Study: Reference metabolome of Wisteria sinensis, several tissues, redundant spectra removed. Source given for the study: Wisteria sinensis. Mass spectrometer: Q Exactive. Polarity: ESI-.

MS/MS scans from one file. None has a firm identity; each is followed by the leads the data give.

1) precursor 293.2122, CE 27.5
59.013 = 37,
68.024 = 87,
195.138 = 157 <C12H19O2- (C6H10O lost)>,
220.146 = 36 <C14H20O2-•>,
221.154 = 55 <C14H21O2- (C4H8O lost)>,
223.133 = 100 <C13H19O3- (C5H10 lost)>,
236.105 = 46,
256.132 = 37,
275.201 = 93 <C18H27O2- (H2O lost)>,
293.212 = 999 <C18H29O3- precursor>
What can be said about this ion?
Best ion formula, uncertain: C18H29O3-. The call may need more than this one scan. (p = 0.56)

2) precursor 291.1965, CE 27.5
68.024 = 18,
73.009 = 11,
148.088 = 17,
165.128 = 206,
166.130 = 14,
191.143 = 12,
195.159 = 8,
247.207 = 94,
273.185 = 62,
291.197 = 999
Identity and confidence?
Best ion formula, uncertain: C18H27O3-. The call may need more than this one scan.

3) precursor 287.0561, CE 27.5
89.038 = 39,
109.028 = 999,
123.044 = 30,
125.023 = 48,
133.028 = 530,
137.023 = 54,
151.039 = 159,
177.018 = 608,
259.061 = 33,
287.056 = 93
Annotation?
The ion is C15H11O6-.

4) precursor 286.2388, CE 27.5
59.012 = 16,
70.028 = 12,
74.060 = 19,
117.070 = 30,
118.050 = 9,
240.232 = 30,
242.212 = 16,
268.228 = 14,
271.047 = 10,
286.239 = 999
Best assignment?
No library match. Formula: undetermined. Mass differences fit H2O to 268.228, CH2O2 to 240.232.

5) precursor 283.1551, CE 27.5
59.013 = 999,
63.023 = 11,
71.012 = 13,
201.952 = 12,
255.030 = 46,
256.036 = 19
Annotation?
Ion C15H23O5-, likely [M-H]- of C15H24O5; structure open.

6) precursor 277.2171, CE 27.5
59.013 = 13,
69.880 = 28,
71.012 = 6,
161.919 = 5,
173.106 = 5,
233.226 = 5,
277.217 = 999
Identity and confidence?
The ion is C18H29O2-.

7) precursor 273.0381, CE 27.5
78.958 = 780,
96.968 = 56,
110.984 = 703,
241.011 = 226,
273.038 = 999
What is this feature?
Ion C7H14O9P-, likely [M-H]- of C7H15O9P; structure open.

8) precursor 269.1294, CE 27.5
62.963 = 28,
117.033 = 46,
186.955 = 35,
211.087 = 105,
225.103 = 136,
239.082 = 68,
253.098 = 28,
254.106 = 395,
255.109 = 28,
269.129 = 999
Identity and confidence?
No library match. Tentative formulas, best first: C16H17N2O2- (score 0.89, explains 24%). The first would be C16H18N2O2 as [M-H]-. Under C16H17N2O2-: assigned ions: 253.098 C15H13N2O2-, 225.103 C14H13N2O-.

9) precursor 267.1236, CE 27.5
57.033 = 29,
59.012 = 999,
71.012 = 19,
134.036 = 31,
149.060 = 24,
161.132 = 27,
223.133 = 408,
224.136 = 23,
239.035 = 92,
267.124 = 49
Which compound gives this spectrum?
Best ion formula, uncertain: C14H19O5-. The call may need more than this one scan.

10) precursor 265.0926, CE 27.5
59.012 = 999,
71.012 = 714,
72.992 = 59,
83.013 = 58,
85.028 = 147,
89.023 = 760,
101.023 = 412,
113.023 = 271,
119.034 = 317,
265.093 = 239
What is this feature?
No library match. Formula: undetermined. Mass differences fit C6H10O4 to 119.034, C6H12O6 to 85.028.

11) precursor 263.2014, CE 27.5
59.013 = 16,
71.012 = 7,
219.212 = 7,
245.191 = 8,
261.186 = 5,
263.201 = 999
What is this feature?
The ion is C17H27O2-.

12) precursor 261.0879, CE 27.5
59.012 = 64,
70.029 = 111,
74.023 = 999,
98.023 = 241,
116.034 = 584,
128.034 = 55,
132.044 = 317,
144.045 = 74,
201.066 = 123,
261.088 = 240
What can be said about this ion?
Best ion formula, uncertain: C13H13N2O4-. The call may need more than this one scan.

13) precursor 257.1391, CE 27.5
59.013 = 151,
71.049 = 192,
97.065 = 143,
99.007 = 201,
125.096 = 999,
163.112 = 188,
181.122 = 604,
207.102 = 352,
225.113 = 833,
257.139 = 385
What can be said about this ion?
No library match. Formula: undetermined. Mass differences fit CH4O to 225.113, C5H8O4 to 125.096.

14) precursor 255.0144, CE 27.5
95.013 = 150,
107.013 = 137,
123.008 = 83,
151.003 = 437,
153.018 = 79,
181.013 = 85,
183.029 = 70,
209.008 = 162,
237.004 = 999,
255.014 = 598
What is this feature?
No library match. Formula: undetermined. Mass differences fit H2O to 237.004, CH2O2 to 209.008.

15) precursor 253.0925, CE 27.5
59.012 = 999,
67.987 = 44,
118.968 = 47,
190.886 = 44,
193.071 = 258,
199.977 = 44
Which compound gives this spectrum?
Best ion formula, uncertain: C9H17O8-.
